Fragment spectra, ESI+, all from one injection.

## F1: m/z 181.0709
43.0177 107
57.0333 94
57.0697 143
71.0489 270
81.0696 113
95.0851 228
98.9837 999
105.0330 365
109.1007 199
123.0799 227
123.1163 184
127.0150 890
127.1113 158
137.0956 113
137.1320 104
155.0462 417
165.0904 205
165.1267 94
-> Small ions: 123.0799 C8H11O+, 71.0489 C4H7O+, 57.0333 C3H5O+, 43.0177 C2H3O+. Elutes at 2084 s.

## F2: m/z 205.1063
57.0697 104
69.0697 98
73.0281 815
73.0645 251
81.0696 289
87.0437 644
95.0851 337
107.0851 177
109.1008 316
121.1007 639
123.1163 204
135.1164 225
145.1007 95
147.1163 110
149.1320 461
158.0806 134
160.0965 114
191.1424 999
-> Ion formula probably C9H17O5+. Another ion of the same compound would help confirm this. (p = 0.89). Elutes at 2093 s.
Peak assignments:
57.0697 C4H9+
69.0697 C5H9+
73.0281 C3H5O2+
73.0645 C4H9O+
81.0696 C6H9+
87.0437 C4H7O2+
95.0851 C7H11+
107.0851 C8H11+
109.1008 C8H13+

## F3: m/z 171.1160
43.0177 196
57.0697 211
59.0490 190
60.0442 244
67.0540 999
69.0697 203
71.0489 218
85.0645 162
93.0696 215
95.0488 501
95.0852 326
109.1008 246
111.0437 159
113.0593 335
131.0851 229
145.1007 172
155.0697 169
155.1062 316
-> Ion formula probably C13H15+. The call may need more than this one scan. Some main peaks are unassigned, so the spectrum may be mixed. Elutes at 2095 s.

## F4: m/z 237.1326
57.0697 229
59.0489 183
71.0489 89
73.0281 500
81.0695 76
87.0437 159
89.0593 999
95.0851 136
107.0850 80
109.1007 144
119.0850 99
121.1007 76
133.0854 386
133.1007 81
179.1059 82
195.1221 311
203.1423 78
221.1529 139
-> Ion formula probably C10H21O6+. (p = 0.81). Elutes at 2091 s.
Peak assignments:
57.0697 C4H9+
59.0489 C3H7O+
71.0489 C4H7O+
73.0281 C3H5O2+
81.0695 C6H9+
87.0437 C4H7O2+
89.0593 C4H9O2+
95.0851 C7H11+
107.0850 C8H11+
109.1007 C8H13+
119.0850 C9H11+
121.1007 C9H13+
133.0854 C6H13O3+
195.1221 C8H19O5+

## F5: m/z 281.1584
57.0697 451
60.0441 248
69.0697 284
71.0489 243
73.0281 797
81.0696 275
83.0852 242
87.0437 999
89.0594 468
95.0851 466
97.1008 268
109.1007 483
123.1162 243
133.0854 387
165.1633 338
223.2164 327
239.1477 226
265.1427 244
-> Losses from the precursor: C2H2O to 239.1477. Small ions: 165.1633 C12H21+, 133.0854 C6H13O3+, 109.1007 C8H13+, 97.1008 C7H13+, 95.0851 C7H11+, 89.0594 C4H9O2+, 87.0437 C4H7O2+, 83.0852 C6H11+, 81.0696 C6H9+, 73.0281 C3H5O2+, 71.0489 C4H7O+, 69.0697 C5H9+, 60.0441 C2H6NO+, 57.0697 C4H9+. Elutes at 2100 s.

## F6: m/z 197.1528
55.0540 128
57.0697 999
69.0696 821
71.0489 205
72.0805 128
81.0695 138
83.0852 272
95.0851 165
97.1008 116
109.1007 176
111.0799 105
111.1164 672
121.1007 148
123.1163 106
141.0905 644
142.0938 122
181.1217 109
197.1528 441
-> Ion C12H21O2+, likely [M+H]+ of C12H20O2; structure open. (p = 0.86). Elutes at 2099 s.
Peak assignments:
55.0540 C4H7+
57.0697 C4H9+
69.0696 C5H9+
71.0489 C4H7O+
81.0695 C6H9+
83.0852 C6H11+
95.0851 C7H11+
97.1008 C7H13+
109.1007 C8H13+
111.0799 C7H11O+
111.1164 C8H15+
121.1007 C9H13+
123.1163 C9H15+
141.0905 C8H13O2+
181.1217 C11H17O2+
197.1528 C12H21O2+ (precursor)

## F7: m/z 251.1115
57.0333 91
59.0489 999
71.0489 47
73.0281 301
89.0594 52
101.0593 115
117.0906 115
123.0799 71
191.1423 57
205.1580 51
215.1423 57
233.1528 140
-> Small ions: 123.0799 C8H11O+, 117.0906 C6H13O2+, 101.0593 C5H9O2+, 89.0594 C4H9O2+, 73.0281 C3H5O2+, 59.0489 C3H7O+, 57.0333 C3H5O+. Tentative formulas, best first: C10H19O7+, score 0.49. Elutes at 2093 s.

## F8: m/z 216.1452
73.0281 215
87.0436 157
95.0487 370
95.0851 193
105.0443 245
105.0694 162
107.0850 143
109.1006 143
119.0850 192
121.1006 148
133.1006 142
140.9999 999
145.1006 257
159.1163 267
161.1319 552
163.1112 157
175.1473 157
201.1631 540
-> Small ions: 133.1006 C10H13+, 121.1006 C9H13+, 119.0850 C9H11+, 109.1006 C8H13+, 107.0850 C8H11+, 105.0694 C8H9+, 95.0851 C7H11+. Elutes at 2081 s.

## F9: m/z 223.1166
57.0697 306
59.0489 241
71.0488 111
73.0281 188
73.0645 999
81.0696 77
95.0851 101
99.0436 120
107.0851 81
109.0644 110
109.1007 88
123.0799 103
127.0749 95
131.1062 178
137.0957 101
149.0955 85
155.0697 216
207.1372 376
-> Ion C9H19O6+, likely [M+H]+ of C9H18O6; structure open. (p = 0.86). Elutes at 2093 s.
Peak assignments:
57.0697 C4H9+
59.0489 C3H7O+
71.0488 C4H7O+
73.0281 C3H5O2+
73.0645 C4H9O+
81.0696 C6H9+
95.0851 C7H11+
99.0436 C5H7O2+
107.0851 C8H11+
109.0644 C7H9O+
109.1007 C8H13+
123.0799 C8H11O+
127.0749 C7H11O2+
131.1062 C7H15O2+
155.0697 C8H11O3+

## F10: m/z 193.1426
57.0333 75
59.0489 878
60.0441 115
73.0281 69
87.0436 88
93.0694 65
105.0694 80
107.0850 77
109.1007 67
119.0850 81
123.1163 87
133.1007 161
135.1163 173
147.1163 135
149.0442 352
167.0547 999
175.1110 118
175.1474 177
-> Ion formula probably C9H21O4+. Some main peaks are unassigned, so the spectrum may be mixed. Elutes at 2084 s.

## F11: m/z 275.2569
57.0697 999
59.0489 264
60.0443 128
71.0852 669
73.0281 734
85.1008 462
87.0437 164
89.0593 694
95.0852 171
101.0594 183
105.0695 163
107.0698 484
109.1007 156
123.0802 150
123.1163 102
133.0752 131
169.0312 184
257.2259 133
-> Ion formula probably C16H35O3+. The call may need more than this one scan. (p = 0.71). Elutes at 2098 s.
Peak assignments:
57.0697 C4H9+
59.0489 C3H7O+
71.0852 C5H11+
73.0281 C3H5O2+
85.1008 C6H13+
87.0437 C4H7O2+
95.0852 C7H11+
101.0594 C5H9O2+
107.0698 C4H11O3+
109.1007 C8H13+
123.1163 C9H15+
Ranked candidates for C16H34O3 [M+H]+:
2-(2-dodecoxyethoxy)ethanol, CCCCCCCCCCCCOCCOCCO 0.38
not listed 0.62

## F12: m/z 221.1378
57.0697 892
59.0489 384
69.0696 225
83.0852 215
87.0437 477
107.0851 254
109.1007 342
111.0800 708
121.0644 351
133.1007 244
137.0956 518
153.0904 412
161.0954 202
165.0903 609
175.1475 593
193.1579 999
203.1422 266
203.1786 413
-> Ion formula C10H21O5+; adduct and structure open. Another ion of the same compound would help confirm this. (p = 0.97). Elutes at 2086 s.
Peak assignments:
57.0697 C4H9+
59.0489 C3H7O+
69.0696 C5H9+
83.0852 C6H11+
87.0437 C4H7O2+
107.0851 C8H11+
109.1007 C8H13+
111.0800 C7H11O+
121.0644 C8H9O+
137.0956 C9H13O+
153.0904 C9H13O2+

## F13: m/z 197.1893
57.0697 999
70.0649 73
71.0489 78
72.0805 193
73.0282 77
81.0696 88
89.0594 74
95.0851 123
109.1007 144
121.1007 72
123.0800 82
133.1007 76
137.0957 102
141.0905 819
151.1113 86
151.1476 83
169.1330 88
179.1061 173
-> Ion formula C13H25O+; adduct and structure open. Elutes at 2100 s.

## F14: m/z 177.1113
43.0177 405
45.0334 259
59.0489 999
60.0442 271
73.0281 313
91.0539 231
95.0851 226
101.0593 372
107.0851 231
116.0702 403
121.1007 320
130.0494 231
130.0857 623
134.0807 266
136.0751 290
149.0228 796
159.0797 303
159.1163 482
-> Ion C8H17O4+, likely [M+H]+ of C8H16O4; structure open. Elutes at 2086 s.

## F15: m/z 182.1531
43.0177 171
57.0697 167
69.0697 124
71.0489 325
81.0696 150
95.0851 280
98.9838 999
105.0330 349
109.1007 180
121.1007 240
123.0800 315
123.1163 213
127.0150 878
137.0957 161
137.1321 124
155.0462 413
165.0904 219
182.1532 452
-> Ion C11H20NO+, likely [M+NH4]+ of C11H16O; structure open. Elutes at 2098 s.

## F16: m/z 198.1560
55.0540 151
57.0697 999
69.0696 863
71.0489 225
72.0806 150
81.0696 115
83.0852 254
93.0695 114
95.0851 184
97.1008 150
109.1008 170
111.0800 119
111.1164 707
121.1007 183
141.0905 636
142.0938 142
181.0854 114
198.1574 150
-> Ion C12H21O2+, likely [M+H]+ of C12H20O2; structure open. What was isolated is the M+1 isotope of that ion. (p = 0.80). Elutes at 2090 s.

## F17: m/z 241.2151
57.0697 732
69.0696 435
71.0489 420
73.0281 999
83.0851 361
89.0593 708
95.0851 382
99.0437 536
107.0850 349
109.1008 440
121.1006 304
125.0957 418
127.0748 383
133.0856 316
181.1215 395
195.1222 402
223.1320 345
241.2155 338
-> A weak lead: FA 15:1, C15H28O2, [M+H]+. (p = 0.55). Elutes at 2093 s.
Peak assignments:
57.0697 C4H9+
69.0696 C5H9+
71.0489 C4H7O+
73.0281 C3H5O2+
83.0851 C6H11+
95.0851 C7H11+
99.0437 C5H7O2+
107.0850 C8H11+
109.1008 C8H13+
121.1006 C9H13+
125.0957 C8H13O+
127.0748 C7H11O2+
241.2155 C15H29O2+ (precursor)

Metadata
Sample origin: Archangium primigenium
Instrument: Orbitrap Fusion
Method: Orbitrap Fusion
Data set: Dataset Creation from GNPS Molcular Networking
Tags: Archangium
